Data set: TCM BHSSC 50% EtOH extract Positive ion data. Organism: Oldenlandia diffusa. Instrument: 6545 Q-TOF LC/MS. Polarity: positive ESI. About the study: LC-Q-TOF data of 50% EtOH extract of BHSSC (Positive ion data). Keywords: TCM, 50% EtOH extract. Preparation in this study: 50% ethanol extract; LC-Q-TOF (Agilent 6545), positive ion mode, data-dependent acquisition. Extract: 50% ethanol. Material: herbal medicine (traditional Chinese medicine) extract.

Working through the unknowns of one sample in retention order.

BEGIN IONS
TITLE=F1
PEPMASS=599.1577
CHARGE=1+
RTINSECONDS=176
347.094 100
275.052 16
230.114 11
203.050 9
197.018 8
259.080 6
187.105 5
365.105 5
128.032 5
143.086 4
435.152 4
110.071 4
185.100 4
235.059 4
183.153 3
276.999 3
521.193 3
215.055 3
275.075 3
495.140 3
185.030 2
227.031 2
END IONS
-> Best ion formula, uncertain: C24H32NaO16+. Estimated probability 0.60.
Fragment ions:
275.052 = C12H12NaO6+
143.086 = C11H11+

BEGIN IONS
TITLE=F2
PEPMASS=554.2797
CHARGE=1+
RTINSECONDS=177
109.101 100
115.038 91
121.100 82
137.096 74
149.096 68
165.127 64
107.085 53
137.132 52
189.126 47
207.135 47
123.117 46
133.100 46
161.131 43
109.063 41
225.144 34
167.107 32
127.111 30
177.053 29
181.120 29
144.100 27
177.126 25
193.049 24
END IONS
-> Best ion formula, uncertain: C24H44NO13+. Estimated probability 0.54.
Fragment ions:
193.049 = C10H9O4+
189.126 = C13H17O+
181.120 = C11H17O2+
177.126 = C12H17O+
177.053 = C10H9O3+
167.107 = C10H15O2+
165.127 = C11H17O+
161.131 = C12H17+
149.096 = C10H13O+
137.132 = C10H17+
137.096 = C9H13O+
133.100 = C10H13+
127.111 = C8H15O+
123.117 = C9H15+
121.100 = C9H13+
115.038 = C5H7O3+
109.101 = C8H13+
109.063 = C7H9O+
107.085 = C8H11+

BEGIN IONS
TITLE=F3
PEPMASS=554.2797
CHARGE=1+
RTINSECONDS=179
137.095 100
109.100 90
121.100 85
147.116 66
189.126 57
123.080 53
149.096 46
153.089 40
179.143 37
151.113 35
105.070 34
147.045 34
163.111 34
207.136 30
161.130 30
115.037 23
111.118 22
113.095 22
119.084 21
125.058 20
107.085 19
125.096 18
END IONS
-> By mass alone: 147.116 C11H15+, 111.118 C8H15+, 105.070 C8H9+.

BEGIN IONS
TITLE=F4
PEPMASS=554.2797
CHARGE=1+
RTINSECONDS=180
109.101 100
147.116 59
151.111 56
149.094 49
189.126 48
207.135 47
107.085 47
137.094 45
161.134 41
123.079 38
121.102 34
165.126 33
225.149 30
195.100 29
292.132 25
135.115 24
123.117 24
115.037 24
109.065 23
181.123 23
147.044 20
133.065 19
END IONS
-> Best ion formula, uncertain: C24H44NO13+. Estimated probability 0.57.
Fragment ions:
292.132 = C19H18NO2+
225.149 = C13H21O3+
207.135 = C13H19O2+
195.100 = C11H15O3+
189.126 = C13H17O+
181.123 = C11H17O2+
165.126 = C11H17O+
151.111 = C10H15O+
149.094 = C10H13O+
147.116 = C11H15+
147.044 = C9H7O2+
137.094 = C9H13O+
135.115 = C10H15+
133.065 = C9H9O+
123.117 = C9H15+
121.102 = C9H13+
109.101 = C8H13+
109.065 = C7H9O+
107.085 = C8H11+

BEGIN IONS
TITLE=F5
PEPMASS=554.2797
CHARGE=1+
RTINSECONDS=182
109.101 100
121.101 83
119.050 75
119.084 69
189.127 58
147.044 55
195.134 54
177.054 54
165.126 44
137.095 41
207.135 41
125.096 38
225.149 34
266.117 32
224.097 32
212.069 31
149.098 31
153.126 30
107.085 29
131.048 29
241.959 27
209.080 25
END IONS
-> By mass alone: 121.101 C9H13+, 109.101 C8H13+, 107.085 C8H11+.

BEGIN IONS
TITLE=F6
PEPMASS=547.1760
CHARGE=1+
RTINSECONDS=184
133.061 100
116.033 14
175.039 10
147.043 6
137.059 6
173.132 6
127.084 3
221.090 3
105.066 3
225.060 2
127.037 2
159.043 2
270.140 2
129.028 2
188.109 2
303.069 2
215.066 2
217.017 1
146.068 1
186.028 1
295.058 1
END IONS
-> By mass alone: 173.132 C13H17+, 116.033 C4H6NO3+.

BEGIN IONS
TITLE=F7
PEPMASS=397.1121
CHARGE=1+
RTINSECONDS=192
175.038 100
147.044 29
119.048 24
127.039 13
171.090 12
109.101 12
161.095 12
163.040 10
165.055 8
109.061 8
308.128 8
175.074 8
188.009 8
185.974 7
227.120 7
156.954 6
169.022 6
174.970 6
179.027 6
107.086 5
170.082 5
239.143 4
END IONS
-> Best ion formula, uncertain: C18H21O10+. Estimated probability 0.89.
Fragment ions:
175.074 = C11H11O2+
175.038 = C10H7O3+
174.970 = CH3O10+
165.055 = C9H9O3+
163.040 = C9H7O3+
161.095 = C11H13O+
147.044 = C9H7O2+
127.039 = C6H7O3+
119.048 = C8H7O+
109.101 = C8H13+
107.086 = C8H11+

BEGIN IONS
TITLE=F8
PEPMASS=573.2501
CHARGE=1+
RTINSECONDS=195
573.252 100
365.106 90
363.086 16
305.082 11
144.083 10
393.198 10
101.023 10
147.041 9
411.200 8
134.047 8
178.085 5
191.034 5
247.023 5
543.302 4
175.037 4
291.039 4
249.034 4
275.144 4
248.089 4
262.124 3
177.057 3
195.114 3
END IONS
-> Best ion formula, uncertain: C25H42NaO13+. Estimated probability 0.54.
Fragment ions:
573.252 = C25H42NaO13+ (precursor)
363.086 = C12H20NaO11+
191.034 = C10H7O4+
147.041 = C7H8NaO2+
101.023 = C4H5O3+

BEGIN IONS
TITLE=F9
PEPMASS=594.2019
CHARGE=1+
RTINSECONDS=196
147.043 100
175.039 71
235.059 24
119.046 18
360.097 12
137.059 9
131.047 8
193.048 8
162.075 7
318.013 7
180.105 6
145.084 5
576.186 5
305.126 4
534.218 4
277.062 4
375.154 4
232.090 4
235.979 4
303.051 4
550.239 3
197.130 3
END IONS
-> Likely formula C24H32O16 ([M+NH4]+, ion C24H36NO16+). Estimated probability 0.89.
Fragment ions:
576.186 = C24H34NO15+ (loss of H2O)
235.059 = C12H11O5+
193.048 = C10H9O4+
175.039 = C10H7O3+
162.075 = C6H12NO4+
147.043 = C9H7O2+
137.059 = C8H9O2+

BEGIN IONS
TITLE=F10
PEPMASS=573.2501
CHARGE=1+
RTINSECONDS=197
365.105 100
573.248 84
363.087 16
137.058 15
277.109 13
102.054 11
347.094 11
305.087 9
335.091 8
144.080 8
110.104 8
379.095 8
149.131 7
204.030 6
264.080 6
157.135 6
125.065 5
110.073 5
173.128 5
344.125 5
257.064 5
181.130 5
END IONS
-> By mass alone: 144.080 C10H10N+, 102.054 C4H8NO2+.

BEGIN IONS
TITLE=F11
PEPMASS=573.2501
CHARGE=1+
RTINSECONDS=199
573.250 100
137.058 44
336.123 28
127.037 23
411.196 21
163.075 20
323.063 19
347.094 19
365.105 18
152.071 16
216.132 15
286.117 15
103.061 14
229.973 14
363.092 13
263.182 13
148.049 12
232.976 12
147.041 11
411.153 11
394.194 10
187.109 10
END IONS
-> Neutral losses: C6H10O5 to 411.196. By mass alone: 152.071 C8H10NO2+.

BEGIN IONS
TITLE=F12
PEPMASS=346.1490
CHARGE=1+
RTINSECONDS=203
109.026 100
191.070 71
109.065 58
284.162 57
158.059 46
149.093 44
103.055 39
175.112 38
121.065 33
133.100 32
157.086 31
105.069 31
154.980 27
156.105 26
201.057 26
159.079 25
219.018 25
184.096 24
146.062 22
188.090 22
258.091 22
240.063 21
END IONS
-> Neutral losses: C6H10O5 to 184.096. By mass alone: 133.100 C10H13+, 105.069 C8H9+, 103.055 C8H7+.

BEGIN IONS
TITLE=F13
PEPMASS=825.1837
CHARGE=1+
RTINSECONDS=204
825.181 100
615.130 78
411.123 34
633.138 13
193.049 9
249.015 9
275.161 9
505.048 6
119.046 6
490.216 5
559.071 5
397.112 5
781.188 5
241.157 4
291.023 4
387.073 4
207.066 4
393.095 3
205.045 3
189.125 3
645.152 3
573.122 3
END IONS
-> Best ion formula, uncertain: C37H38NaO20+. Estimated probability 0.58.
Fragment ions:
825.181 = C37H38NaO20+ (precursor)
781.188 = C36H38NaO18+ (loss of CO2)
505.048 = C18H17O17+
291.023 = C15H8NaO5+
207.066 = C11H11O4+
205.045 = C9H10NaO4+
193.049 = C10H9O4+
189.125 = C11H18NaO+
119.046 = C6H8NaO+

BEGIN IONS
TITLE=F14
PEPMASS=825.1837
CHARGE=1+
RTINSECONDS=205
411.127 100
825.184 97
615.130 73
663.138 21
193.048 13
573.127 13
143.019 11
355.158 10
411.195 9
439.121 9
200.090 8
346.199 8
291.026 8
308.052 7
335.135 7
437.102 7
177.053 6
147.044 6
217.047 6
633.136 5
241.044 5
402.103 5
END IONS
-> Best ion formula, uncertain: C37H38NaO20+. Class: Flavonoids. Estimated probability 0.62.
Fragment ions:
825.184 = C37H38NaO20+ (precursor)
355.158 = C14H27O10+
335.135 = C14H23O9+
241.044 = C12H10NaO4+
193.048 = C10H9O4+
147.044 = C9H7O2+
143.019 = C2H7O7+

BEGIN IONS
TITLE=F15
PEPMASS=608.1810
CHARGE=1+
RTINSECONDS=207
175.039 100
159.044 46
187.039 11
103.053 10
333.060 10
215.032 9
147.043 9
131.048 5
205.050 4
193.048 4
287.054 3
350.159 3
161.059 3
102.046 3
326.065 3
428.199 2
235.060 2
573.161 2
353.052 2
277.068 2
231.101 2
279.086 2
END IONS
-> Candidate ion formulas, none certain: C24H34NO17+ (97% of fragment height).

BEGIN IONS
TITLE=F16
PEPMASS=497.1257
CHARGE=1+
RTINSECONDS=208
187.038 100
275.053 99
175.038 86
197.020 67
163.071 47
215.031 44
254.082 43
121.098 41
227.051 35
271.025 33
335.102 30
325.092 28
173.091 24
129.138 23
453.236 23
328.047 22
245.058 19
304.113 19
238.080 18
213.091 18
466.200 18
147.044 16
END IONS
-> Tentatively CC(=O)OCC1=CC(OC(C)=O)C2C(C(=O)O)=COC(OC3OC(CO)C(O)C(O)C3O)C12 or a related isomer (C20H26O13, [M+Na]+). Estimated probability 0.51.
Structure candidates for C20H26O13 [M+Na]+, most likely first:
CC(=O)OCC1=CC(OC(C)=O)C2C(C(=O)O)=COC(OC3OC(CO)C(O)C(O)C3O)C12: 19%
CC(=O)OCC1=CC(O)C2C(C(=O)O)=COC(OC3OC(COC(C)=O)C(O)C(O)C3O)C12 (in silico): 3%
none of these: 78%
Fragment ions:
325.092 = C15H17O8+
227.051 = C8H12NaO6+
213.091 = C14H13O2+
197.020 = C10H6NaO3+
187.038 = C11H7O3+
175.038 = C10H7O3+
163.071 = C8H12NaO2+
147.044 = C9H7O2+

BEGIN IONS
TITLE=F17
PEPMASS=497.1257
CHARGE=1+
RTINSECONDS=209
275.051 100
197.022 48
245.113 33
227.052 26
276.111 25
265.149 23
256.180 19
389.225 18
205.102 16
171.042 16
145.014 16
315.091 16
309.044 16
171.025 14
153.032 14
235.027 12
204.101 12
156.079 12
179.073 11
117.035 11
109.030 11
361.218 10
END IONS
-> Likely formula C20H26O13 ([M+Na]+, ion C20H26NaO13+). A better scan would help confirm this. Estimated probability 0.86.
Structure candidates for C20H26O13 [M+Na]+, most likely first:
CC(=O)OCC1=CC(OC(C)=O)C2C(C(=O)O)=COC(OC3OC(CO)C(O)C(O)C3O)C12: 16%
CC(=O)OCC1=CC(O)C2C(C(=O)O)=COC(OC3OC(COC(C)=O)C(O)C(O)C3O)C12 (in silico): 3%
none of these: 81%
Fragment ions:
315.091 = C10H19O11+
275.051 = C12H12NaO6+
245.113 = C13H18NaO3+
171.025 = C5H8NaO5+

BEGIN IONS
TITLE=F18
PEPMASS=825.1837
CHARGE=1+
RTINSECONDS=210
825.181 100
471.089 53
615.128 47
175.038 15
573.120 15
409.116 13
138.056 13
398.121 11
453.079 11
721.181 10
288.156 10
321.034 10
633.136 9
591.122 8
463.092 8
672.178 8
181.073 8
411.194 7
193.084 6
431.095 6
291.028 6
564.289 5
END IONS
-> Best ion formula, uncertain: C37H38NaO20+. Estimated probability 0.62.
Fragment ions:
825.181 = C37H38NaO20+ (precursor)
175.038 = C10H7O3+

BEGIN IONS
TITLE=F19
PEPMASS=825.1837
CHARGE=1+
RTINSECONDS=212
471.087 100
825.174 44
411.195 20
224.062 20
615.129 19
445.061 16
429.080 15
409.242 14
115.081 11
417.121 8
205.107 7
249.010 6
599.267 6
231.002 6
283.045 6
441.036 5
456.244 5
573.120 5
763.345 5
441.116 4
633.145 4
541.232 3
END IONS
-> Best ion formula, uncertain: C34H42KO21+. This ion alone may not settle the call. Estimated probability 0.71.
Fragment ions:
825.174 = C34H42KO21+ (precursor)
283.045 = C12H11O8+
205.107 = C9H17O5+

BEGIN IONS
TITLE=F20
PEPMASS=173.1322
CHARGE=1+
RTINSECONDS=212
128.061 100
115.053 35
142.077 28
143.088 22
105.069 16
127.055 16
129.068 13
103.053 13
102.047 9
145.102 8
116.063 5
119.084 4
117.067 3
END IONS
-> The ion is C13H17+.

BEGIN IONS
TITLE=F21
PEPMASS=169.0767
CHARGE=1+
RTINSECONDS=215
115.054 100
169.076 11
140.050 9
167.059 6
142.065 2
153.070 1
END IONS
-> [M+H]+ of C11H8N2; best candidate, uncertain: Norharman, c1ccc2c(c1)[nH]c1cnccc12. Estimated probability 0.52.
Structure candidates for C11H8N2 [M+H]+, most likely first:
Norharman, c1ccc2c(c1)[nH]c1cnccc12: 52%
5-Carboline, c1ccc2c(c1)[nH]c1ccncc12: 4%
none of these: 44%
Fragment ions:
169.076 = C11H9N2+ (precursor)
140.050 = C10H6N+ (loss of CH3N)
115.054 = C9H7+ (loss of C2H2N2)

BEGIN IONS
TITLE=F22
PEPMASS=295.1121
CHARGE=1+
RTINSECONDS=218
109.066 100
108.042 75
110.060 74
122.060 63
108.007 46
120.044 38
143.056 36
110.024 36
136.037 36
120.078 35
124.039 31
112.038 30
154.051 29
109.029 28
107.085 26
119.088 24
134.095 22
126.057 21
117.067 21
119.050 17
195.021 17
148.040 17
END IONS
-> By mass alone: 110.024 C5H4NO2+, 109.066 C7H9O+, 109.029 C6H5O2+. Candidate ion formulas, none certain: C10H19N2O8+ (88% of fragment height).
